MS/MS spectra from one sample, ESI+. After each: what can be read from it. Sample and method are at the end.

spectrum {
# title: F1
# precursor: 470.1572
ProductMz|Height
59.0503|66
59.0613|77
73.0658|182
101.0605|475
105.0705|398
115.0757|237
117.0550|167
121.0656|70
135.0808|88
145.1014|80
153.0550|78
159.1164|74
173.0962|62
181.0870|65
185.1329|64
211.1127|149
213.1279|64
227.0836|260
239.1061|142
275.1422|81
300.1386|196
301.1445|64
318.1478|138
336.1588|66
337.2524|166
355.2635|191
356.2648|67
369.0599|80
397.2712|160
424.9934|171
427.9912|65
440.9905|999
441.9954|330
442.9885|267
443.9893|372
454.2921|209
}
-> Small ions: 145.1014 C11H13+, 121.0656 C8H9O+, 117.0550 C5H9O3+, 105.0705 C8H9+, 101.0605 C5H9O2+, 73.0658 C4H9O+, 59.0613 C2H7N2+. Formula: undetermined. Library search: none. Observed at 578 s.

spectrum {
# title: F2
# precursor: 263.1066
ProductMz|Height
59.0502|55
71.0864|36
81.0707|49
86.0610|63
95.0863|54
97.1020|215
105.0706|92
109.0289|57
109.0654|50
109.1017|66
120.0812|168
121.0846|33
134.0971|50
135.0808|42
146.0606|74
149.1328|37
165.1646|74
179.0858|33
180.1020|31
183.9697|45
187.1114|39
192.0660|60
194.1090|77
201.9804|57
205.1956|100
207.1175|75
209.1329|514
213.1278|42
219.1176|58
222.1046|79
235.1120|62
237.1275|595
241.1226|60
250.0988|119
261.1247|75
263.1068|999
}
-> Mass differences fit CO to 235.1120. Small ions: 149.1328 C11H17+, 134.0971 C9H12N+, 120.0812 C8H10N+, 109.1017 C8H13+, 109.0654 C7H9O+, 109.0289 C6H5O2+, 105.0706 C8H9+, 97.1020 C7H13+, 95.0863 C7H11+, 86.0610 C4H8NO+, 81.0707 C6H9+, 71.0864 C5H11+, 59.0502 C3H7O+. Possible markers: 120.0812 (phenylalanine immonium). Formula: undetermined. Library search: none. Observed at 578 s.

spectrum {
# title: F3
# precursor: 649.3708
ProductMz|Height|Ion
84.0817|999|C5H10N+
85.0849|148|
112.0762|57|C6H10NO+
117.0576|24|
120.0813|46|C8H10N+
130.0656|38|
130.1234|21|
140.0710|137|C7H10NO2+
141.0745|32|
144.1022|37|
157.0759|22|
158.0841|90|
159.0907|34|
160.0759|81|C10H10NO+
161.0794|24|
170.0598|21|
199.1089|24|
231.1495|50|C14H19N2O+
241.1913|53|C13H25N2O2+
255.1706|42|C13H23N2O3+
256.1741|35|
259.1443|110|C15H19N2O2+
260.1476|51|
269.1858|32|
283.1642|23|
304.1450|41|C19H18N3O+
305.1487|27|
381.2145|24|
}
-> Best ion formula, uncertain: C35H49N6O6+. Another ion of the same compound would help confirm this. Estimated probability 0.81. Observed at 578 s.

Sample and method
Organism: Fusarium fujikuroi
Acquired on: Q Exactive
Sample metadata: material: culture extract; medium: low-nitrogen ICI medium (6 mM NH4NO3); treatment: unconditioned medium control
Dataset: Fusarium
Keywords: Co-Culture 10% ICI 100% ICI
